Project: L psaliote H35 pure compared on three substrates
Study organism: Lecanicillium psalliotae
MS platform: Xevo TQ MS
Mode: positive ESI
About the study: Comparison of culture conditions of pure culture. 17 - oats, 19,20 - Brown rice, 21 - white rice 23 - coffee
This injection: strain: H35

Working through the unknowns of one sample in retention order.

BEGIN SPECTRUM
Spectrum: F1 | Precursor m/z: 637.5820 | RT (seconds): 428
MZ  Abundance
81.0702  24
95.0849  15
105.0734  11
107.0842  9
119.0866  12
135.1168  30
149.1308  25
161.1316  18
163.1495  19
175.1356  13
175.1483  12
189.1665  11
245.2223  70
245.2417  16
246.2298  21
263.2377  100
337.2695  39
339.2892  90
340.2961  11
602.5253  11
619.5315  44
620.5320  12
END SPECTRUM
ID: Unassigned.

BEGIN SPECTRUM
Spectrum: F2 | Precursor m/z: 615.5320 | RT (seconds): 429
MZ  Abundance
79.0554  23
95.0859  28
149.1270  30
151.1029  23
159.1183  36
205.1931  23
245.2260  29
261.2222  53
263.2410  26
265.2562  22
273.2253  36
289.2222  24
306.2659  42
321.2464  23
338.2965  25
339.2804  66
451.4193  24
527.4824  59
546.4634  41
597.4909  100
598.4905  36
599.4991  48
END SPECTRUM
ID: Not annotated.

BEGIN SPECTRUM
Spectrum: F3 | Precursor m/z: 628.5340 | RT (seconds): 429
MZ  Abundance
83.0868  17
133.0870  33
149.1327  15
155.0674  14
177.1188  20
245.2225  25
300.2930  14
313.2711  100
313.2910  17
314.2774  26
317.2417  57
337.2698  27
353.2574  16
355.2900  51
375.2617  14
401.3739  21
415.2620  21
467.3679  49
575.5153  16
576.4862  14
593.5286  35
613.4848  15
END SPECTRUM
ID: Unassigned.

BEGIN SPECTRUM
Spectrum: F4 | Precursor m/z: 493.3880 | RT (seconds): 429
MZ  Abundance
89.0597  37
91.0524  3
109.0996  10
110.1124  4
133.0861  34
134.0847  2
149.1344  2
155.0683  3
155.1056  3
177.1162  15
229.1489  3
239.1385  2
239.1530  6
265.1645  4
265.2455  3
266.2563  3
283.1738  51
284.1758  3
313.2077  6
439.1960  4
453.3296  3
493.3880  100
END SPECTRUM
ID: Unassigned.

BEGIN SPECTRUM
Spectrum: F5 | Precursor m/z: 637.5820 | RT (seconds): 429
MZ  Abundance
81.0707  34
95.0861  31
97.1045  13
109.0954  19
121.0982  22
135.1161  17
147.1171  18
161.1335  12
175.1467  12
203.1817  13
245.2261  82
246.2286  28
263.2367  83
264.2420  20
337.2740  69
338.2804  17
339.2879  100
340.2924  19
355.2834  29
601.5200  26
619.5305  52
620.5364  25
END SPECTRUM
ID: Not annotated.

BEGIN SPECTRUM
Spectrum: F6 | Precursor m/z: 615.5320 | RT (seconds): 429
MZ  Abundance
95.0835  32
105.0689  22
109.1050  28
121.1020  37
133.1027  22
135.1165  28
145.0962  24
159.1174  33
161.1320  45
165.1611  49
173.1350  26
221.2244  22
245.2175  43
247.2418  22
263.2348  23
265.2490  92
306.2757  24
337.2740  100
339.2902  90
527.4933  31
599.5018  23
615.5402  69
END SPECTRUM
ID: Not annotated.

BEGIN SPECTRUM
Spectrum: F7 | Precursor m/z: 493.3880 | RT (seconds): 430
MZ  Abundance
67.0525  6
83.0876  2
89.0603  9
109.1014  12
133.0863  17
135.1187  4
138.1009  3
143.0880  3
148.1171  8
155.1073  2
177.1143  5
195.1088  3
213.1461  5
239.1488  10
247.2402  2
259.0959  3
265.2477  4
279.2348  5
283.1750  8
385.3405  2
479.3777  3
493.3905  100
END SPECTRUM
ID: Unknown.

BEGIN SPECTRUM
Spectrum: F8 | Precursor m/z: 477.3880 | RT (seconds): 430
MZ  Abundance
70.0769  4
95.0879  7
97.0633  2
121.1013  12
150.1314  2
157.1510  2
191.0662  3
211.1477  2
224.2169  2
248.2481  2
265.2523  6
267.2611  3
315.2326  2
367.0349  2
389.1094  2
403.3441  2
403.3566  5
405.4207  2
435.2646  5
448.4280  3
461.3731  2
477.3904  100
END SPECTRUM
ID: Not annotated.

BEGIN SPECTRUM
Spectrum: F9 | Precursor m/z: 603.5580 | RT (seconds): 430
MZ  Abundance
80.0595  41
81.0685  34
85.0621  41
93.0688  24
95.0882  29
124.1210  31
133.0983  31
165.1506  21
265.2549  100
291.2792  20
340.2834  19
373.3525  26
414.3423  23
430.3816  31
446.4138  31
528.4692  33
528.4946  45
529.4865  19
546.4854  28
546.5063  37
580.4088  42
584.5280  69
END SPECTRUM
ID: Not annotated.

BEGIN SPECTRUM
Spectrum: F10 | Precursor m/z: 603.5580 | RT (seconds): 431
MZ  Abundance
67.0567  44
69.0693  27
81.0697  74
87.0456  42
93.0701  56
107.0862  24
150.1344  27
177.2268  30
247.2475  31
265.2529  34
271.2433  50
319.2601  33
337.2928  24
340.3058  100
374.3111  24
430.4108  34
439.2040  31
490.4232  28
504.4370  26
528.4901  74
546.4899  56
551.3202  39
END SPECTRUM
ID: Unassigned.

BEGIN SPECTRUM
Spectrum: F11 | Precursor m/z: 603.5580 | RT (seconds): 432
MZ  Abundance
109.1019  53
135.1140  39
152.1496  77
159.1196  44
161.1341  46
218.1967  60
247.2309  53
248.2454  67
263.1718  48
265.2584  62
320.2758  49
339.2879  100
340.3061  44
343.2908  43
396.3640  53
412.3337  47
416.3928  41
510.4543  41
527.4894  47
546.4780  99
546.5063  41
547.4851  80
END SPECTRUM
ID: Unknown.

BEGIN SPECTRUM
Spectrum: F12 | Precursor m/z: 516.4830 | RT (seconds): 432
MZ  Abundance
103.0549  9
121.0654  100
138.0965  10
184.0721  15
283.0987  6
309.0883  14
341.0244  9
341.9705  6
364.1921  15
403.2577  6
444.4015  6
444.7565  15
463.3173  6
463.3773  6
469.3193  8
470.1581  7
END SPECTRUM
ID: Formula candidates: C31H66NO2S+ (33% of fragment height).

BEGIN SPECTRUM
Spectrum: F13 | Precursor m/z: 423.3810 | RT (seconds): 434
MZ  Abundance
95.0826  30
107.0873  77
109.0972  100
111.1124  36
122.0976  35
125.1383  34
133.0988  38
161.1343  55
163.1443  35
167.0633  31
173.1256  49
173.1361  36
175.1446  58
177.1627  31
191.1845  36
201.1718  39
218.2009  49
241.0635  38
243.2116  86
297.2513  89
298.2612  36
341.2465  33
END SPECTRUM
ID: Unknown.

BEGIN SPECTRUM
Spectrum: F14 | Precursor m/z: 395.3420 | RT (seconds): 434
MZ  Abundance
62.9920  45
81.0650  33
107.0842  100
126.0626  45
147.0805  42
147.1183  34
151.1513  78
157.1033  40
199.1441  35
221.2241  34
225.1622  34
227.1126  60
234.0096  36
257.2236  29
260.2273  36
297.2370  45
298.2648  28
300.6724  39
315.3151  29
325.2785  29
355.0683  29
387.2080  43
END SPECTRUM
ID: No confident match or formula.

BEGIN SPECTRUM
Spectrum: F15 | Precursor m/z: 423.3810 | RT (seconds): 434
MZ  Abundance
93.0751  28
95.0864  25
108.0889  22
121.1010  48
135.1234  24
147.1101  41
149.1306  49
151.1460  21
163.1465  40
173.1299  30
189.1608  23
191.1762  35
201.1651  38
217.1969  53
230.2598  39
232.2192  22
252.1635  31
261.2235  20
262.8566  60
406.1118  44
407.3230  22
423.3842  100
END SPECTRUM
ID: No annotation.

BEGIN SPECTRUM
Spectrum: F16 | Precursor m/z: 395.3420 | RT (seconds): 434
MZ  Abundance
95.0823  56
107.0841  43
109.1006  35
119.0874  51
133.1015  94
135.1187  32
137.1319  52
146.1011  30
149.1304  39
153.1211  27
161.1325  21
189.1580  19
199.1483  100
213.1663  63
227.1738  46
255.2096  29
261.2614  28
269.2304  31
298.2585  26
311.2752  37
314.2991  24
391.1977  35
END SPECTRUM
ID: Unassigned.

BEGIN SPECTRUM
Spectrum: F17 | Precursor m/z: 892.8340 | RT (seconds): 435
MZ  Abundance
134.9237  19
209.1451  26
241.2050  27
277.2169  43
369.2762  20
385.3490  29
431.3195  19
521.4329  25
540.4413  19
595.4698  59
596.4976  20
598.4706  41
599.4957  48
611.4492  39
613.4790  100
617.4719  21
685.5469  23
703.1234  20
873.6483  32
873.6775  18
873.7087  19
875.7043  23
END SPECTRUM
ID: Ion formula probably C56H110NO6+.

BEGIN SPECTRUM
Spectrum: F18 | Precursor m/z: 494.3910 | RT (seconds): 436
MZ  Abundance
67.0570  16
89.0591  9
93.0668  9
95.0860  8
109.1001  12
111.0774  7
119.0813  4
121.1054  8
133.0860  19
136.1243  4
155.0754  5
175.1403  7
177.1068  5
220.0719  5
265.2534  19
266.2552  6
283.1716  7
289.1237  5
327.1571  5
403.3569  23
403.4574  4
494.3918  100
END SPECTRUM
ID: Unknown.

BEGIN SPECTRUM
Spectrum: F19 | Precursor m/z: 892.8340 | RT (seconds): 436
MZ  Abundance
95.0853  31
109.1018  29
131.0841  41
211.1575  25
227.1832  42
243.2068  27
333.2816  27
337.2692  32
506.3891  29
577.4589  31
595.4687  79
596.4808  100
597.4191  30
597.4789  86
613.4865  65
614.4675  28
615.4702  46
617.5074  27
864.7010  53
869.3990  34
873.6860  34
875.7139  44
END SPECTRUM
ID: Ion formula probably C56H110NO6+.

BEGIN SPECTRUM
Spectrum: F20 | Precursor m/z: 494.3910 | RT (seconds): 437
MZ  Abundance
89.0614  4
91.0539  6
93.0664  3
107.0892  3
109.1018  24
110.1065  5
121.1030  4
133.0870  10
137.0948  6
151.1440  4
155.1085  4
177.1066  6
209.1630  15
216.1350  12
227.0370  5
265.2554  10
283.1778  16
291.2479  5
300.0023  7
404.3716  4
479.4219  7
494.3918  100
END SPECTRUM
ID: Unassigned.

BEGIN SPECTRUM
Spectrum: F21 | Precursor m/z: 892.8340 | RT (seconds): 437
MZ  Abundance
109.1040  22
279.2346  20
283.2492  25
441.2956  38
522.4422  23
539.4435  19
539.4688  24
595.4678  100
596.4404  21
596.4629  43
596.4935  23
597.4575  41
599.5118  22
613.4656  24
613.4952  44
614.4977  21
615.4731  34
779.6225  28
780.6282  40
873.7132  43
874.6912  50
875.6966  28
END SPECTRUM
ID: Ion formula probably C56H110NO6+.

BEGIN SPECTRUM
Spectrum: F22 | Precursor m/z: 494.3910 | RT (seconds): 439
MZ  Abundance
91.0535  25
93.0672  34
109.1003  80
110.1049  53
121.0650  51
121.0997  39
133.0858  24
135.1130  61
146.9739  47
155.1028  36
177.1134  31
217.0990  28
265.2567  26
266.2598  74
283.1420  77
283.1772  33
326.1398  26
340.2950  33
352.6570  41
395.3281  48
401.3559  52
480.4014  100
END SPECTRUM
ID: Unknown.
